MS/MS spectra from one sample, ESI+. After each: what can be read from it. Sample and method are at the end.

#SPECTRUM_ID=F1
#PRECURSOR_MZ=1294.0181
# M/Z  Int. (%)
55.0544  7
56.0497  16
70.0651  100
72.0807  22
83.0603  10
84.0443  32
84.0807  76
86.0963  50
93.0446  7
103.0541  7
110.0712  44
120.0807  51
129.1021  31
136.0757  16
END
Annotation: Low-mass fragments fit 136.0757 C8H10NO+, 129.1021 C6H13N2O+, 120.0807 C8H10N+, 110.0712 C5H8N3+, 103.0541 C8H7+, 93.0446 C5H5N2+, 86.0963 C5H12N+, 84.0807 C5H10N+, 84.0443 C4H6NO+, 83.0603 C4H7N2+, 72.0807 C4H10N+, 70.0651 C4H8N+, 56.0497 C3H6N+, 55.0544 C4H7+. Observed at 4.8 min.

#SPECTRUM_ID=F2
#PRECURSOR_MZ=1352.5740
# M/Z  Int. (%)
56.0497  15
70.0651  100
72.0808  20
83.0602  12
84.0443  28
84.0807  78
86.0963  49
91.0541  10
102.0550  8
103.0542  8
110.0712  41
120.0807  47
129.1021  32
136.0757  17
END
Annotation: Low-mass fragments fit 136.0757 C8H10NO+, 129.1021 C6H13N2O+, 120.0807 C8H10N+, 110.0712 C5H8N3+, 103.0542 C8H7+, 102.0550 C4H8NO2+, 91.0541 C7H7+, 86.0963 C5H12N+, 84.0807 C5H10N+, 84.0443 C4H6NO+, 83.0602 C4H7N2+, 72.0808 C4H10N+, 70.0651 C4H8N+, 56.0497 C3H6N+. Observed at 4.8 min.

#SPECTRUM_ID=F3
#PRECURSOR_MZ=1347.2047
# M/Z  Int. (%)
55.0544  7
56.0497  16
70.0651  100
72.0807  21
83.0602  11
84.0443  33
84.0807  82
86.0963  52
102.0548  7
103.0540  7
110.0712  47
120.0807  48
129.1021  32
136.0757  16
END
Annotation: Low-mass fragments fit 136.0757 C8H10NO+, 129.1021 C6H13N2O+, 120.0807 C8H10N+, 110.0712 C5H8N3+, 103.0540 C8H7+, 102.0548 C4H8NO2+, 86.0963 C5H12N+, 84.0807 C5H10N+, 84.0443 C4H6NO+, 83.0602 C4H7N2+, 72.0807 C4H10N+, 70.0651 C4H8N+, 56.0497 C3H6N+, 55.0544 C4H7+. Observed at 4.8 min.

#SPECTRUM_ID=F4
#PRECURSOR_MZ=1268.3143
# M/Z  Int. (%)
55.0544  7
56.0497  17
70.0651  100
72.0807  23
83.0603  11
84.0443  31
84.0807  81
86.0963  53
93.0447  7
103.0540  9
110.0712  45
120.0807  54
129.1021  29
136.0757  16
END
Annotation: Low-mass fragments fit 136.0757 C8H10NO+, 129.1021 C6H13N2O+, 120.0807 C8H10N+, 110.0712 C5H8N3+, 103.0540 C8H7+, 93.0447 C5H5N2+, 86.0963 C5H12N+, 84.0807 C5H10N+, 84.0443 C4H6NO+, 83.0603 C4H7N2+, 72.0807 C4H10N+, 70.0651 C4H8N+, 56.0497 C3H6N+, 55.0544 C4H7+. Observed at 4.8 min.

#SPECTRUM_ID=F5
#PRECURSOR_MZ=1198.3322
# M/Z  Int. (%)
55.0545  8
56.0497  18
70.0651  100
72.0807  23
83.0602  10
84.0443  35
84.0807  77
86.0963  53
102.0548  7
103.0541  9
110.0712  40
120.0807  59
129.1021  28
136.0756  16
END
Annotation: Low-mass fragments fit 136.0756 C8H10NO+, 129.1021 C6H13N2O+, 120.0807 C8H10N+, 110.0712 C5H8N3+, 103.0541 C8H7+, 102.0548 C4H8NO2+, 86.0963 C5H12N+, 84.0807 C5H10N+, 84.0443 C4H6NO+, 83.0602 C4H7N2+, 72.0807 C4H10N+, 70.0651 C4H8N+, 56.0497 C3H6N+, 55.0545 C4H7+. Observed at 4.8 min.

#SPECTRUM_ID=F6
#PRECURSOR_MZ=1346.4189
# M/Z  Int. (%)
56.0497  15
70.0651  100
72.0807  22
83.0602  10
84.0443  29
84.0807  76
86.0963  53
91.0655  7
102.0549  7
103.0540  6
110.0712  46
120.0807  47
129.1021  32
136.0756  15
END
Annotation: Low-mass fragments fit 136.0756 C8H10NO+, 129.1021 C6H13N2O+, 120.0807 C8H10N+, 110.0712 C5H8N3+, 103.0540 C8H7+, 102.0549 C4H8NO2+, 86.0963 C5H12N+, 84.0807 C5H10N+, 84.0443 C4H6NO+, 83.0602 C4H7N2+, 72.0807 C4H10N+, 70.0651 C4H8N+, 56.0497 C3H6N+. Observed at 4.8 min.

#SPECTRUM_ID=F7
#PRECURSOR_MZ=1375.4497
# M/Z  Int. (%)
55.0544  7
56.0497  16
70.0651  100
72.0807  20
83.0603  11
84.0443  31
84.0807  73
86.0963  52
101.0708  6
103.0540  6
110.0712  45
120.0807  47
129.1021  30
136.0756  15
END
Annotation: Low-mass fragments fit 136.0756 C8H10NO+, 129.1021 C6H13N2O+, 120.0807 C8H10N+, 110.0712 C5H8N3+, 103.0540 C8H7+, 101.0708 C4H9N2O+, 86.0963 C5H12N+, 84.0807 C5H10N+, 84.0443 C4H6NO+, 83.0603 C4H7N2+, 72.0807 C4H10N+, 70.0651 C4H8N+, 56.0497 C3H6N+, 55.0544 C4H7+. Observed at 4.8 min.

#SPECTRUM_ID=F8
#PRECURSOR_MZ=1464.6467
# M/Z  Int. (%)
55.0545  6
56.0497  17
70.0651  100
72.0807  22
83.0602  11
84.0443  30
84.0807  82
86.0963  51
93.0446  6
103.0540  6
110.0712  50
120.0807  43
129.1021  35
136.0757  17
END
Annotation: Low-mass fragments fit 136.0757 C8H10NO+, 129.1021 C6H13N2O+, 120.0807 C8H10N+, 110.0712 C5H8N3+, 103.0540 C8H7+, 93.0446 C5H5N2+, 86.0963 C5H12N+, 84.0807 C5H10N+, 84.0443 C4H6NO+, 83.0602 C4H7N2+, 72.0807 C4H10N+, 70.0651 C4H8N+, 56.0497 C3H6N+, 55.0545 C4H7+. Observed at 4.8 min.

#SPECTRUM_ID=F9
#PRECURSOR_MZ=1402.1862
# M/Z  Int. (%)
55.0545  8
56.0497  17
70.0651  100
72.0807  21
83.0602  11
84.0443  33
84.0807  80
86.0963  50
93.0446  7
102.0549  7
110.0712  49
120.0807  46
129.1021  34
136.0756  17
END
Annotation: Low-mass fragments fit 136.0756 C8H10NO+, 129.1021 C6H13N2O+, 120.0807 C8H10N+, 110.0712 C5H8N3+, 102.0549 C4H8NO2+, 93.0446 C5H5N2+, 86.0963 C5H12N+, 84.0807 C5H10N+, 84.0443 C4H6NO+, 83.0602 C4H7N2+, 72.0807 C4H10N+, 70.0651 C4H8N+, 56.0497 C3H6N+, 55.0545 C4H7+. Observed at 4.8 min.

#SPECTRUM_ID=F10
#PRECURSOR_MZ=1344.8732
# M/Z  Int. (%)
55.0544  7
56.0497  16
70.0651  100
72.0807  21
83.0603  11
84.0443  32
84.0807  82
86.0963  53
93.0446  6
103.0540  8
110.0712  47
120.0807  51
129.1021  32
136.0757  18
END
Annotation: Low-mass fragments fit 136.0757 C8H10NO+, 129.1021 C6H13N2O+, 120.0807 C8H10N+, 110.0712 C5H8N3+, 103.0540 C8H7+, 93.0446 C5H5N2+, 86.0963 C5H12N+, 84.0807 C5H10N+, 84.0443 C4H6NO+, 83.0603 C4H7N2+, 72.0807 C4H10N+, 70.0651 C4H8N+, 56.0497 C3H6N+, 55.0544 C4H7+. Observed at 4.8 min.

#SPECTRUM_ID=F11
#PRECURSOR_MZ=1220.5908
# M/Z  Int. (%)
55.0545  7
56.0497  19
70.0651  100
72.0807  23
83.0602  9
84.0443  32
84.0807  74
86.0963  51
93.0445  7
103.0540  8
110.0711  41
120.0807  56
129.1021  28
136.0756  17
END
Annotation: Low-mass fragments fit 136.0756 C8H10NO+, 129.1021 C6H13N2O+, 120.0807 C8H10N+, 110.0711 C5H8N3+, 103.0540 C8H7+, 93.0445 C5H5N2+, 86.0963 C5H12N+, 84.0807 C5H10N+, 84.0443 C4H6NO+, 83.0602 C4H7N2+, 72.0807 C4H10N+, 70.0651 C4H8N+, 56.0497 C3H6N+, 55.0545 C4H7+. Observed at 4.8 min.

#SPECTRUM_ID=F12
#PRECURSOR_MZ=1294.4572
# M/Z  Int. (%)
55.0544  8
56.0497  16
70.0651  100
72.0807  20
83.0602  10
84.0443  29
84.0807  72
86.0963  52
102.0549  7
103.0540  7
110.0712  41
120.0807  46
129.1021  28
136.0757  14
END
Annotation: Low-mass fragments fit 136.0757 C8H10NO+, 129.1021 C6H13N2O+, 120.0807 C8H10N+, 110.0712 C5H8N3+, 103.0540 C8H7+, 102.0549 C4H8NO2+, 86.0963 C5H12N+, 84.0807 C5H10N+, 84.0443 C4H6NO+, 83.0602 C4H7N2+, 72.0807 C4H10N+, 70.0651 C4H8N+, 56.0497 C3H6N+, 55.0544 C4H7+. Observed at 4.8 min.

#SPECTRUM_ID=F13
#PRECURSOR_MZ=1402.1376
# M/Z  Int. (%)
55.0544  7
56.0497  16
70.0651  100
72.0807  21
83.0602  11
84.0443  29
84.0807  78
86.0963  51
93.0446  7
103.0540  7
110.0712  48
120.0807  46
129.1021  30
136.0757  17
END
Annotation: Low-mass fragments fit 136.0757 C8H10NO+, 129.1021 C6H13N2O+, 120.0807 C8H10N+, 110.0712 C5H8N3+, 103.0540 C8H7+, 93.0446 C5H5N2+, 86.0963 C5H12N+, 84.0807 C5H10N+, 84.0443 C4H6NO+, 83.0602 C4H7N2+, 72.0807 C4H10N+, 70.0651 C4H8N+, 56.0497 C3H6N+, 55.0544 C4H7+. Observed at 4.8 min.

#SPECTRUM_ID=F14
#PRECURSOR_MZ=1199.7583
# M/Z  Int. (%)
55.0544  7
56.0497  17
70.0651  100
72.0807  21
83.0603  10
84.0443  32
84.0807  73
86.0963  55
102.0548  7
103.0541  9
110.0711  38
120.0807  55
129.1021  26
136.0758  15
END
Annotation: Low-mass fragments fit 136.0758 C8H10NO+, 129.1021 C6H13N2O+, 120.0807 C8H10N+, 110.0711 C5H8N3+, 103.0541 C8H7+, 102.0548 C4H8NO2+, 86.0963 C5H12N+, 84.0807 C5H10N+, 84.0443 C4H6NO+, 83.0603 C4H7N2+, 72.0807 C4H10N+, 70.0651 C4H8N+, 56.0497 C3H6N+, 55.0544 C4H7+. Observed at 4.8 min.

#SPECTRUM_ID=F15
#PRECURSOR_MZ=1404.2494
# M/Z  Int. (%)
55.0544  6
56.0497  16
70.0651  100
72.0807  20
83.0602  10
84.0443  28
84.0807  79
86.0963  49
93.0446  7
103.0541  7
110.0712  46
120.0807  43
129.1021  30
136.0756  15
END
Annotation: Low-mass fragments fit 136.0756 C8H10NO+, 129.1021 C6H13N2O+, 120.0807 C8H10N+, 110.0712 C5H8N3+, 103.0541 C8H7+, 93.0446 C5H5N2+, 86.0963 C5H12N+, 84.0807 C5H10N+, 84.0443 C4H6NO+, 83.0602 C4H7N2+, 72.0807 C4H10N+, 70.0651 C4H8N+, 56.0497 C3H6N+, 55.0544 C4H7+. Observed at 4.8 min.

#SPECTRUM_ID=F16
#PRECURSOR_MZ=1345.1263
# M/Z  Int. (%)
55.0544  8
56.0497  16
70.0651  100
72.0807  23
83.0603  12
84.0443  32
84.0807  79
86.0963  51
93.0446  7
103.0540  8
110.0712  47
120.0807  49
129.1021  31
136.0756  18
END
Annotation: Low-mass fragments fit 136.0756 C8H10NO+, 129.1021 C6H13N2O+, 120.0807 C8H10N+, 110.0712 C5H8N3+, 103.0540 C8H7+, 93.0446 C5H5N2+, 86.0963 C5H12N+, 84.0807 C5H10N+, 84.0443 C4H6NO+, 83.0603 C4H7N2+, 72.0807 C4H10N+, 70.0651 C4H8N+, 56.0497 C3H6N+, 55.0544 C4H7+. Observed at 4.8 min.

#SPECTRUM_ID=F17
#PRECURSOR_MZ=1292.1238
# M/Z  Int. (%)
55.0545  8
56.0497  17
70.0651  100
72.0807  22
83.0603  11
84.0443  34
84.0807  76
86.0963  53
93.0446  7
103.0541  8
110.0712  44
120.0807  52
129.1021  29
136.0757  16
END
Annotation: Low-mass fragments fit 136.0757 C8H10NO+, 129.1021 C6H13N2O+, 120.0807 C8H10N+, 110.0712 C5H8N3+, 103.0541 C8H7+, 93.0446 C5H5N2+, 86.0963 C5H12N+, 84.0807 C5H10N+, 84.0443 C4H6NO+, 83.0603 C4H7N2+, 72.0807 C4H10N+, 70.0651 C4H8N+, 56.0497 C3H6N+, 55.0545 C4H7+. Observed at 4.8 min.

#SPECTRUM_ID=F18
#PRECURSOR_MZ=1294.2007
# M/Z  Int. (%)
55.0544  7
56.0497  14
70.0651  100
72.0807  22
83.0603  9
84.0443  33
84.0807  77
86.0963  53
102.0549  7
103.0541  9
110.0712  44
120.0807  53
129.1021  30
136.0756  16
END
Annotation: Low-mass fragments fit 136.0756 C8H10NO+, 129.1021 C6H13N2O+, 120.0807 C8H10N+, 110.0712 C5H8N3+, 103.0541 C8H7+, 102.0549 C4H8NO2+, 86.0963 C5H12N+, 84.0807 C5H10N+, 84.0443 C4H6NO+, 83.0603 C4H7N2+, 72.0807 C4H10N+, 70.0651 C4H8N+, 56.0497 C3H6N+, 55.0544 C4H7+. Observed at 4.8 min.

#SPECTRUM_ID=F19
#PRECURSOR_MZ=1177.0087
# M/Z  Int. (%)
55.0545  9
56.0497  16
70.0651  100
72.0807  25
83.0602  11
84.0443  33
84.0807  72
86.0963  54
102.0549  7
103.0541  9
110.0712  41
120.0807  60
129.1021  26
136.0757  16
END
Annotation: Low-mass fragments fit 136.0757 C8H10NO+, 129.1021 C6H13N2O+, 120.0807 C8H10N+, 110.0712 C5H8N3+, 103.0541 C8H7+, 102.0549 C4H8NO2+, 86.0963 C5H12N+, 84.0807 C5H10N+, 84.0443 C4H6NO+, 83.0602 C4H7N2+, 72.0807 C4H10N+, 70.0651 C4H8N+, 56.0497 C3H6N+, 55.0545 C4H7+. Observed at 4.8 min.

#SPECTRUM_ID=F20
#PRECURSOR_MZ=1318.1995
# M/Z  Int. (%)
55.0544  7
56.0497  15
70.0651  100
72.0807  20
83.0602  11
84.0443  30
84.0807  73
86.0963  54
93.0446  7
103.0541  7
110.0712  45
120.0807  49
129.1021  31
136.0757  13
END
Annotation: Low-mass fragments fit 136.0757 C8H10NO+, 129.1021 C6H13N2O+, 120.0807 C8H10N+, 110.0712 C5H8N3+, 103.0541 C8H7+, 93.0446 C5H5N2+, 86.0963 C5H12N+, 84.0807 C5H10N+, 84.0443 C4H6NO+, 83.0602 C4H7N2+, 72.0807 C4H10N+, 70.0651 C4H8N+, 56.0497 C3H6N+, 55.0544 C4H7+. Observed at 4.8 min.

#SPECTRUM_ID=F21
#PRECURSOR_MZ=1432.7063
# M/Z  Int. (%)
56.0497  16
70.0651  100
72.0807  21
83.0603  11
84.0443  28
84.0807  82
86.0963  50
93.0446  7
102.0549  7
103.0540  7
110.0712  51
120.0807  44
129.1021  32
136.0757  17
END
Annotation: Low-mass fragments fit 136.0757 C8H10NO+, 129.1021 C6H13N2O+, 120.0807 C8H10N+, 110.0712 C5H8N3+, 103.0540 C8H7+, 102.0549 C4H8NO2+, 93.0446 C5H5N2+, 86.0963 C5H12N+, 84.0807 C5H10N+, 84.0443 C4H6NO+, 83.0603 C4H7N2+, 72.0807 C4H10N+, 70.0651 C4H8N+, 56.0497 C3H6N+. Observed at 4.8 min.

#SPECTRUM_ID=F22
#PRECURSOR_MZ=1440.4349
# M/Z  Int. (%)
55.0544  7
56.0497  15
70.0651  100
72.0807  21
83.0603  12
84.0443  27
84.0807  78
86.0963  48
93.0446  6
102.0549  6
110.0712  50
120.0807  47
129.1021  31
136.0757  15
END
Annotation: Low-mass fragments fit 136.0757 C8H10NO+, 129.1021 C6H13N2O+, 120.0807 C8H10N+, 110.0712 C5H8N3+, 102.0549 C4H8NO2+, 93.0446 C5H5N2+, 86.0963 C5H12N+, 84.0807 C5H10N+, 84.0443 C4H6NO+, 83.0603 C4H7N2+, 72.0807 C4H10N+, 70.0651 C4H8N+, 56.0497 C3H6N+, 55.0544 C4H7+. Observed at 4.8 min.

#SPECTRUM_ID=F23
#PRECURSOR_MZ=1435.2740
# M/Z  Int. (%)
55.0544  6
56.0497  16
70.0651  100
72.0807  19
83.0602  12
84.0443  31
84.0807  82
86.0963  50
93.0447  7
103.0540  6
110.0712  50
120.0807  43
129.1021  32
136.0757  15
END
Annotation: Low-mass fragments fit 136.0757 C8H10NO+, 129.1021 C6H13N2O+, 120.0807 C8H10N+, 110.0712 C5H8N3+, 103.0540 C8H7+, 93.0447 C5H5N2+, 86.0963 C5H12N+, 84.0807 C5H10N+, 84.0443 C4H6NO+, 83.0602 C4H7N2+, 72.0807 C4H10N+, 70.0651 C4H8N+, 56.0497 C3H6N+, 55.0544 C4H7+. Observed at 4.8 min.

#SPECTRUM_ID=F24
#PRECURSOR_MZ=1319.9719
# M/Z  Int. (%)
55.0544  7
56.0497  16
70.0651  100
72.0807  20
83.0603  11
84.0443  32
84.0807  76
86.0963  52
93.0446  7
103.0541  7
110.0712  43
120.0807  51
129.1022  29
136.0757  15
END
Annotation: Low-mass fragments fit 136.0757 C8H10NO+, 129.1022 C6H13N2O+, 120.0807 C8H10N+, 110.0712 C5H8N3+, 103.0541 C8H7+, 93.0446 C5H5N2+, 86.0963 C5H12N+, 84.0807 C5H10N+, 84.0443 C4H6NO+, 83.0603 C4H7N2+, 72.0807 C4H10N+, 70.0651 C4H8N+, 56.0497 C3H6N+, 55.0544 C4H7+. Observed at 4.8 min.

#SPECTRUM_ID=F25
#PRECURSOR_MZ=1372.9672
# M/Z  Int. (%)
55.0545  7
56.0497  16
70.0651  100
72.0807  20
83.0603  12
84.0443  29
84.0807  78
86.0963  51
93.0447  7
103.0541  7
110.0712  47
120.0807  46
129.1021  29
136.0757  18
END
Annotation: Low-mass fragments fit 136.0757 C8H10NO+, 129.1021 C6H13N2O+, 120.0807 C8H10N+, 110.0712 C5H8N3+, 103.0541 C8H7+, 93.0447 C5H5N2+, 86.0963 C5H12N+, 84.0807 C5H10N+, 84.0443 C4H6NO+, 83.0603 C4H7N2+, 72.0807 C4H10N+, 70.0651 C4H8N+, 56.0497 C3H6N+, 55.0545 C4H7+. Observed at 4.8 min.

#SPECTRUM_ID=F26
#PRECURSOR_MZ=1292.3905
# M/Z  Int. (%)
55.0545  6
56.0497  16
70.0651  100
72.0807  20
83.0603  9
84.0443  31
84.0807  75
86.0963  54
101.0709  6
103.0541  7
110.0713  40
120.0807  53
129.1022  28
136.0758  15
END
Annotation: Low-mass fragments fit 136.0758 C8H10NO+, 129.1022 C6H13N2O+, 120.0807 C8H10N+, 110.0713 C5H8N3+, 103.0541 C8H7+, 101.0709 C4H9N2O+, 86.0963 C5H12N+, 84.0807 C5H10N+, 84.0443 C4H6NO+, 83.0603 C4H7N2+, 72.0807 C4H10N+, 70.0651 C4H8N+, 56.0497 C3H6N+, 55.0545 C4H7+. Observed at 4.8 min.

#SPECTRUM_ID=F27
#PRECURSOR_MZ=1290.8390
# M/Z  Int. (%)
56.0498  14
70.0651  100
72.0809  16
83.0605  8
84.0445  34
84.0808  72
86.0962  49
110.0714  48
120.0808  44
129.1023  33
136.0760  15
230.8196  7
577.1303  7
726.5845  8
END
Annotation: Low-mass fragments fit 136.0760 C8H10NO+, 129.1023 C6H13N2O+, 120.0808 C8H10N+, 110.0714 C5H8N3+, 86.0962 C5H12N+, 84.0808 C5H10N+, 84.0445 C4H6NO+, 83.0605 C4H7N2+, 72.0809 C4H10N+, 70.0651 C4H8N+, 56.0498 C3H6N+. Observed at 4.9 min.

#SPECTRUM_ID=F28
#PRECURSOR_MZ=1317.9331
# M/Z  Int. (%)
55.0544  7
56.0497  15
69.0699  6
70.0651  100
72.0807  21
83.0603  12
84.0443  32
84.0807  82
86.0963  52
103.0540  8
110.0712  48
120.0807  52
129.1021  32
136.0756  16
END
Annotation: Low-mass fragments fit 136.0756 C8H10NO+, 129.1021 C6H13N2O+, 120.0807 C8H10N+, 110.0712 C5H8N3+, 103.0540 C8H7+, 86.0963 C5H12N+, 84.0807 C5H10N+, 84.0443 C4H6NO+, 83.0603 C4H7N2+, 72.0807 C4H10N+, 70.0651 C4H8N+, 69.0699 C5H9+, 56.0497 C3H6N+, 55.0544 C4H7+. Observed at 4.9 min.

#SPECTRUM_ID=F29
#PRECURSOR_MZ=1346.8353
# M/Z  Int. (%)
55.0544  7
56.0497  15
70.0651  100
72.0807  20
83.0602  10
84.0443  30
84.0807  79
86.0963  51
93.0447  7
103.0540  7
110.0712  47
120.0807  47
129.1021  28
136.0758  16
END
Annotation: Low-mass fragments fit 136.0758 C8H10NO+, 129.1021 C6H13N2O+, 120.0807 C8H10N+, 110.0712 C5H8N3+, 103.0540 C8H7+, 93.0447 C5H5N2+, 86.0963 C5H12N+, 84.0807 C5H10N+, 84.0443 C4H6NO+, 83.0602 C4H7N2+, 72.0807 C4H10N+, 70.0651 C4H8N+, 56.0497 C3H6N+, 55.0544 C4H7+. Observed at 4.9 min.

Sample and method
Source: Mus musculus
Acquired on: Q Exactive
Run details: material: blood serum; genotype: Baat knockout; extract: 70% methanol
Data set: BAAT knockout mouse metabolome
Tags: Mouse, bile acid, BAAT
